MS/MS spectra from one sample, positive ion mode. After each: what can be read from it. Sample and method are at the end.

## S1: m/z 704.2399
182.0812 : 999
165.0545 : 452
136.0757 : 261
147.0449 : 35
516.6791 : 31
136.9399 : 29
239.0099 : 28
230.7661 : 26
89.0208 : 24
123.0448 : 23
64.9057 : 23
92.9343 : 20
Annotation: Ranked ion formulas (unconfirmed): C30H42NO18+, score 0.83. If right, neutral C30H38O18, [M+NH4]+. Assuming C30H42NO18+: main product ions: 182.0812 C9H12NO3+, 165.0545 C9H9O3+. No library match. RT = 2.3 min

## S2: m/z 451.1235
249.0390 : 999 <C12H9O6+>
315.0709 : 840 <C13H15O9+>
297.0601 : 783 <C13H13O8+>
195.0285 : 737 <C9H7O5+>
219.0285 : 569 <C11H7O5+>
255.0647 : 564 <C15H11O4+>
267.0646 : 534 <C16H11O4+>
285.0759 : 515 <C16H13O5+>
261.0398 : 434 <C13H9O6+>
331.0800 : 396 <C17H15O7+>
451.1234 : 351 <C21H23O11+ precursor>
279.0489 : 310 <C13H11O7+>
313.0715 : 282 <C17H13O6+>
309.0741 : 279
Annotation: Likely O=C1c2c(cc(O)c(C3OC(CO)C(O)C(O)C3O)c2O)OC(c2ccc(O)cc2)C1O or a close isomer (C21H22O11, [M+H]+). (p = 0.76). RT = 3.7 min.
Possible structures for C21H22O11 [M+H]+ (probability): O=C1c2c(O)cc(O)c(C3OC(CO)C(O)C(O)C3O)c2OC(c2ccc(O)cc2)C1O 0.06; O=C1c2c(cc(O)c(C3OC(CO)C(O)C(O)C3O)c2O)OC(c2ccc(O)cc2)C1O 0.04; not listed 0.90

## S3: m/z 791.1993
629.1467 : 999 <C28H30NaO15+>
791.2018 : 369 <C34H40NaO20+ precursor>
275.0732 : 360 <C9H16NaO8+>
720.5980 : 70
746.2822 : 59
569.1256 : 59 <C26H26NaO13+>
463.5544 : 55
645.0934 : 52
497.5826 : 51
175.8302 : 49
215.0529 : 49 <C7H12NaO6+>
136.9729 : 49
74.8841 : 45
Annotation: Ion C34H40NaO20+, likely [M+Na]+ of C34H40O20; structure open. Likely class: Flavonoids. (p = 0.88). RT = 4.0 min

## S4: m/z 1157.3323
579.1705 : 999
447.1282 : 659 <C22H23O10+>
429.1176 : 237 <C22H21O9+>
327.0858 : 196 <C18H15O6+>
411.1067 : 74 <C22H19O8+>
459.1292 : 34
381.0962 : 32
351.0853 : 27
297.0750 : 23
Annotation: The ion is C54H61O28+. (p = 0.99). RT = 4.8 min

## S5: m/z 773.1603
531.1496 : 999
369.0964 : 759
309.0755 : 225 <C18H13O5+>
327.0862 : 130 <C18H15O6+>
351.0861 : 121 <C20H15O6+>
471.1288 : 74 <C24H23O10+>
453.1188 : 73 <C24H21O9+>
513.1372 : 58
393.0966 : 50
375.0866 : 46 <C22H15O6+>
297.0741 : 35
411.1082 : 34
127.0388 : 30
285.0754 : 29
Annotation: Ion formula probably C32H37O20S+. (p = 0.51). RT = 5.6 min

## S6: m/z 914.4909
266.1021 : 999 <C13H16NO5+>
914.4885 : 450 <C42H76NO20+ precursor>
442.1332 : 252 <C19H24NO11+>
460.1438 : 180 <C19H26NO12+>
248.0915 : 137 <C13H14NO4+>
194.0809 : 51 <C10H12NO3+>
747.5848 : 49
885.1436 : 44
880.8173 : 42
603.9247 : 41
166.9897 : 39
107.8602 : 33
Annotation: Ion formula probably C42H76NO20+. Another ion of the same compound would help confirm this. (p = 0.73). RT = 6.3 min

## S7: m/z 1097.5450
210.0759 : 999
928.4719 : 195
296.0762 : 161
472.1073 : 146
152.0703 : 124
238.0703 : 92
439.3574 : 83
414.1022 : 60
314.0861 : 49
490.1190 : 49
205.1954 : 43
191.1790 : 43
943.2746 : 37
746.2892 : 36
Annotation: Ion formula probably C53H86NaO22+. Another ion of the same compound would help confirm this. Some main peaks are unassigned, so the spectrum may be mixed. RT = 6.7 min

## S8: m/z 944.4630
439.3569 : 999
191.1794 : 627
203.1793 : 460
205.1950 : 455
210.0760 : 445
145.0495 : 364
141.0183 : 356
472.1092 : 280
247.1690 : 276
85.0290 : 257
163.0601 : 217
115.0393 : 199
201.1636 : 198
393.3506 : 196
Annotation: Small ions: 115.0393 C5H7O3+, 85.0290 C4H5O2+. No confident formula. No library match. RT = 7.1 min

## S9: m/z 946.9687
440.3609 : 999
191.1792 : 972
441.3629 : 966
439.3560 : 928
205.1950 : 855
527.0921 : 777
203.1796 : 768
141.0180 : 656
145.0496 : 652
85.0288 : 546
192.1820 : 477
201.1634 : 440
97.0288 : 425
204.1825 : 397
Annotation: Small ions: 97.0288 C5H5O2+, 85.0288 C4H5O2+. No confident formula. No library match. RT = 7.2 min

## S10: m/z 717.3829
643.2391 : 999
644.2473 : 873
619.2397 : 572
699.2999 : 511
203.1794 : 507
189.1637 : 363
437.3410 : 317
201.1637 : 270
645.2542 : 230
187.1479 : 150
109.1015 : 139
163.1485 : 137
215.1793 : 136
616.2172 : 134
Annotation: Ion formula probably C39H57O12+. Another ion of the same compound would help confirm this. RT = 7.3 min

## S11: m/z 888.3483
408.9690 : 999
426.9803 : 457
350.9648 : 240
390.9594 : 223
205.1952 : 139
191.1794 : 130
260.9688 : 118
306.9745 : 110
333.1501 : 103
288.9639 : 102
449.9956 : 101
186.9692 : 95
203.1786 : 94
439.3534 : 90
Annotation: No confident formula. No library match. RT = 8.5 min

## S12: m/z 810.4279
439.3565 : 999 <C30H47O2+>
191.1792 : 372 <C14H23+>
205.1950 : 368 <C15H25+>
247.1689 : 307 <C16H23O2+>
203.1795 : 225 <C15H23+>
393.3507 : 209 <C29H45+>
201.1635 : 177 <C15H21+>
261.1846 : 129 <C17H25O2+>
217.1942 : 94 <C16H25+>
189.1634 : 86 <C14H21+>
149.1324 : 72 <C11H17+>
249.1846 : 68 <C16H25O2+>
810.4231 : 61 <C41H64NO15+ precursor>
235.1693 : 54 <C15H23O2+>
Annotation: Ion formula probably C41H64NO15+. (p = 0.62). RT = 8.6 min.
Possible structures for C41H60O15 [M+NH4]+ (probability): Betavulgaroside II, CC1(C)CCC2(C(=O)O)CCC3(C)C(=CCC4C5(C)CCC(OC6OC(C(=O)O)C7OC(O)(C(=O)O)C(OCC(=O)O)OC7C6O)C(C)(C)C5CCC43C)C2C1 0.19; CC1(C)CCC2(C(=O)OC3OC(C(=O)O)C(O)C(O)C3O)CCC3(C)C(=CCC4C5(C)CCC(OC6OC(C(=O)O)C(=O)OC6O)C(C)(C)C5CCC43C)C2C1 (in silico) 0.03; not listed 0.78

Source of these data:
Sample origin: Beta vulgaris
Acquired on: Orbitrap Fusion
Setting: botanical garden, adult live plants
Material: leaf
Study: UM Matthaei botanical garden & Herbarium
